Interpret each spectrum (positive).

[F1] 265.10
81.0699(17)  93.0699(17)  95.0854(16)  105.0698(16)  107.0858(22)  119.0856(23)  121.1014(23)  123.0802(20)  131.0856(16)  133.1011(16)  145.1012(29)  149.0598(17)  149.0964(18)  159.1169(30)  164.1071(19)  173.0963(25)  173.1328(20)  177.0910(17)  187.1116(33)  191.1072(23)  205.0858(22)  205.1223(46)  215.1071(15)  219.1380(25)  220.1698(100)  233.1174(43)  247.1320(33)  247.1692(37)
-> By mass alone: 173.1328 C13H17+, 164.1071 C10H14NO+, 159.1169 C12H15+, 149.0964 C10H13O+, 145.1012 C11H13+, 133.1011 C10H13+, 131.0856 C10H11+, 123.0802 C8H11O+, 121.1014 C9H13+, 119.0856 C9H11+, 107.0858 C8H11+, 105.0698 C8H9+, 95.0854 C7H11+, 93.0699 C7H9+, 81.0699 C6H9+. Formula: undetermined. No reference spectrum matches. Elutes at 506 s.

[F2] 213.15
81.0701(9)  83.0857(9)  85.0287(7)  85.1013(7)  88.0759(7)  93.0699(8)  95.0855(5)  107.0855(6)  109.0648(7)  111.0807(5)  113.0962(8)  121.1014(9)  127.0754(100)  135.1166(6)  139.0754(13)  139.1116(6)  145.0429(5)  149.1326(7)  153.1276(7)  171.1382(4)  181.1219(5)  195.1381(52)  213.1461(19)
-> By mass alone: 153.1276 C10H17O+, 149.1326 C11H17+, 139.1116 C9H15O+, 135.1166 C10H15+, 127.0754 C7H11O2+, 121.1014 C9H13+, 113.0962 C7H13O+, 109.0648 C7H9O+, 107.0855 C8H11+, 93.0699 C7H9+, 85.1013 C6H13+, 85.0287 C4H5O2+, 83.0857 C6H11+, 81.0701 C6H9+. Formula: undetermined. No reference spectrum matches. Elutes at 524 s.

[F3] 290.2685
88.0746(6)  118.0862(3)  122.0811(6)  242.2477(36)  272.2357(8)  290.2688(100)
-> By mass alone: 122.0811 C4H12NO3+, 118.0862 C5H12NO2+. Formula: undetermined. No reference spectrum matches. Elutes at 534 s.

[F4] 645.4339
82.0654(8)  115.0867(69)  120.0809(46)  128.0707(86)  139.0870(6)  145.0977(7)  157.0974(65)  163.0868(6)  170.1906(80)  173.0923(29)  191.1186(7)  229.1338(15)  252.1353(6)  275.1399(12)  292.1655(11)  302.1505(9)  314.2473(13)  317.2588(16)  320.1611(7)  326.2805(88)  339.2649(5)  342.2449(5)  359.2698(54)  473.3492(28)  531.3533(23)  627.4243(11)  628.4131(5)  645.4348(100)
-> By mass alone: 173.0923 C7H13N2O3+, 170.1906 C11H24N+, 157.0974 C7H13N2O2+, 145.0977 C6H13N2O2+, 139.0870 C7H11N2O+, 128.0707 C6H10NO2+, 120.0809 C8H10N+, 115.0867 C5H11N2O+, 82.0654 C5H8N+. Often a marker: 120.0809 (phenylalanine immonium); isomers are possible. Formula: undetermined. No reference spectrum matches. Elutes at 504 s.

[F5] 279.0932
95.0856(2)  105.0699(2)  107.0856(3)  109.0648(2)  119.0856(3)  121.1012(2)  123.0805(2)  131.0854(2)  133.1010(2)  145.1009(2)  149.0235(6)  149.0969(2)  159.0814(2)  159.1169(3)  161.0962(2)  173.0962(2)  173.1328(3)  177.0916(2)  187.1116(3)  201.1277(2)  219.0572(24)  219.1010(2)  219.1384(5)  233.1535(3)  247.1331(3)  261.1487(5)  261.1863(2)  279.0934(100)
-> By mass alone: 123.0805 C8H11O+, 109.0648 C7H9O+. Formula: undetermined. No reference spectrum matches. Elutes at 505 s.

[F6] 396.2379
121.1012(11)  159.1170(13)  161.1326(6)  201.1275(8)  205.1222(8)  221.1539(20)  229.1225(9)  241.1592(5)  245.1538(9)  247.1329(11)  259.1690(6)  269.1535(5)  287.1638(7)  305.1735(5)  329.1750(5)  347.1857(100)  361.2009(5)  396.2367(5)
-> By mass alone: 161.1326 C12H17+, 159.1170 C12H15+, 121.1012 C9H13+. Formula: undetermined. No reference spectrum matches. Elutes at 516 s.

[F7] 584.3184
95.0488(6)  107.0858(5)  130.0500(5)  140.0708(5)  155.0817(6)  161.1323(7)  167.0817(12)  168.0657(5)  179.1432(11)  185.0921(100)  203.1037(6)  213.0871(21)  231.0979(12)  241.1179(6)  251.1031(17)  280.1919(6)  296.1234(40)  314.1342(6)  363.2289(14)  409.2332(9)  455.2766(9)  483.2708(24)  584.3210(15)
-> By mass alone: 168.0657 C8H10NO3+, 167.0817 C8H11N2O2+, 161.1323 C12H17+, 155.0817 C7H11N2O2+, 140.0708 C7H10NO2+, 130.0500 C5H8NO3+, 107.0858 C8H11+, 95.0488 C6H7O+. Formula: undetermined. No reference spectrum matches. Elutes at 539 s.

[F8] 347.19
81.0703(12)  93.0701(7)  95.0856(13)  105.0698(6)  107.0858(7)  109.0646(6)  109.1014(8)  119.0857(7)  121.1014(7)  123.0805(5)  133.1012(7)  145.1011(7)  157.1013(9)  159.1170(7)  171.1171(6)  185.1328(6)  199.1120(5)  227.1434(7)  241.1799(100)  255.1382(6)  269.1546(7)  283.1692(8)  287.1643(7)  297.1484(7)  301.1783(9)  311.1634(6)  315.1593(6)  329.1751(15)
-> By mass alone: 171.1171 C13H15+, 159.1170 C12H15+, 157.1013 C12H13+, 145.1011 C11H13+, 133.1012 C10H13+, 123.0805 C8H11O+, 121.1014 C9H13+, 119.0857 C9H11+, 109.1014 C8H13+, 109.0646 C7H9O+, 107.0858 C8H11+, 105.0698 C8H9+, 95.0856 C7H11+, 93.0701 C7H9+, 81.0703 C6H9+. Formula: undetermined. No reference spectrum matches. Elutes at 510 s.

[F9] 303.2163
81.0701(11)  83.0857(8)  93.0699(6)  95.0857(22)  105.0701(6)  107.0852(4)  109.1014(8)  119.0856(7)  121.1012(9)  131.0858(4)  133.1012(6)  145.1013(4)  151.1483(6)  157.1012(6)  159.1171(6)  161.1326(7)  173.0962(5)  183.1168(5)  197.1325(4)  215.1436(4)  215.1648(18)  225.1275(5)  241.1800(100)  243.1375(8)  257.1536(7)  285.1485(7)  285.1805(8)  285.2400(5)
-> By mass alone: 159.1171 C12H15+, 151.1483 C11H19+, 109.1014 C8H13+, 95.0857 C7H11+, 93.0699 C7H9+, 83.0857 C6H11+, 81.0701 C6H9+. Formula: undetermined. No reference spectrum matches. Elutes at 507 s.

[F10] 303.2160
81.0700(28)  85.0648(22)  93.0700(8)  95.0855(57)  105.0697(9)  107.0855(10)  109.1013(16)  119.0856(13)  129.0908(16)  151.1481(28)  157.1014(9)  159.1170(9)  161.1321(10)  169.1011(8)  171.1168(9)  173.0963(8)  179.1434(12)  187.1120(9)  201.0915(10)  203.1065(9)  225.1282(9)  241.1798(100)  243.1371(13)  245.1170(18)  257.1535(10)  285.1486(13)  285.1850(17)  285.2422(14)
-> By mass alone: 171.1168 C13H15+, 159.1170 C12H15+, 157.1014 C12H13+, 151.1481 C11H19+, 129.0908 C7H13O2+, 119.0856 C9H11+, 109.1013 C8H13+, 107.0855 C8H11+, 95.0855 C7H11+, 93.0700 C7H9+, 85.0648 C5H9O+, 81.0700 C6H9+. Formula: undetermined. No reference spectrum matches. Elutes at 528 s.

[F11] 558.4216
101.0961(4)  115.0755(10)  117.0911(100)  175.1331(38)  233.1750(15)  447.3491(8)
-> By mass alone: 117.0911 C6H13O2+, 115.0755 C6H11O2+. Formula: undetermined. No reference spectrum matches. Elutes at 507 s.

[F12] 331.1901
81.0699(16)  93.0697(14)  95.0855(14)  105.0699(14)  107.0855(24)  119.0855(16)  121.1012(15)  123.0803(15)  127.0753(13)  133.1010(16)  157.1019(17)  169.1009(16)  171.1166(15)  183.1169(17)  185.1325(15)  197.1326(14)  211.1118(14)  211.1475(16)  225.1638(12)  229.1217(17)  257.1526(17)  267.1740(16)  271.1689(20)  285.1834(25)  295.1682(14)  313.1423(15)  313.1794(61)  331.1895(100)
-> By mass alone: 171.1166 C13H15+, 169.1009 C13H13+, 133.1010 C10H13+, 127.0753 C7H11O2+, 123.0803 C8H11O+, 121.1012 C9H13+, 119.0855 C9H11+, 107.0855 C8H11+, 105.0699 C8H9+, 95.0855 C7H11+, 93.0697 C7H9+, 81.0699 C6H9+. Formula: undetermined. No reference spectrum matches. Elutes at 532 s.

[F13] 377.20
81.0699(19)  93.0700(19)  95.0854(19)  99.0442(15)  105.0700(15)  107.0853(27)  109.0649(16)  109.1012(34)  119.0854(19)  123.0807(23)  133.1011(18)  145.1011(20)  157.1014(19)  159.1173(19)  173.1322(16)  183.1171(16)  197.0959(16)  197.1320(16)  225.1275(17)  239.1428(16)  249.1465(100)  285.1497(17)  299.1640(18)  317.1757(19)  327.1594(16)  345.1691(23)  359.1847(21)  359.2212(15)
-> By mass alone: 173.1322 C13H17+, 159.1173 C12H15+, 157.1014 C12H13+, 145.1011 C11H13+, 133.1011 C10H13+, 123.0807 C8H11O+, 119.0854 C9H11+, 109.1012 C8H13+, 109.0649 C7H9O+, 107.0853 C8H11+, 105.0700 C8H9+, 99.0442 C5H7O2+, 95.0854 C7H11+, 93.0700 C7H9+, 81.0699 C6H9+. Formula: undetermined. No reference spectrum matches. Elutes at 534 s.

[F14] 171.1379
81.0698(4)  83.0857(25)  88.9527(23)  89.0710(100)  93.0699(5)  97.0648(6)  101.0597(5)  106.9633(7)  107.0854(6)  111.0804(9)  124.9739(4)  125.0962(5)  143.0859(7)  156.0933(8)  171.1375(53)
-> By mass alone: 125.0962 C8H13O+, 111.0804 C7H11O+, 97.0648 C6H9O+, 83.0857 C6H11+. Formula: undetermined. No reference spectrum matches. Elutes at 527 s.

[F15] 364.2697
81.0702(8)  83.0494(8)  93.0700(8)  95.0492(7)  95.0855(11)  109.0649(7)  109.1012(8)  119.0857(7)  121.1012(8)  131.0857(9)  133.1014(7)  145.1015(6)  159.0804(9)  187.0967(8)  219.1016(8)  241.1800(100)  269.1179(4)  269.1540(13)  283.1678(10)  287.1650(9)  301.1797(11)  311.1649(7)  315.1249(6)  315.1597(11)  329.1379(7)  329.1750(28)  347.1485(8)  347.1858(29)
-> By mass alone: 145.1015 C11H13+, 133.1014 C10H13+, 131.0857 C10H11+, 121.1012 C9H13+, 119.0857 C9H11+, 109.1012 C8H13+, 109.0649 C7H9O+, 95.0855 C7H11+, 95.0492 C6H7O+, 93.0700 C7H9+, 83.0494 C5H7O+, 81.0702 C6H9+. Formula: undetermined. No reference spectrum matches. Elutes at 513 s.

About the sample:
Source given for the study: environmental samples
Instrument: Q Exactive
Run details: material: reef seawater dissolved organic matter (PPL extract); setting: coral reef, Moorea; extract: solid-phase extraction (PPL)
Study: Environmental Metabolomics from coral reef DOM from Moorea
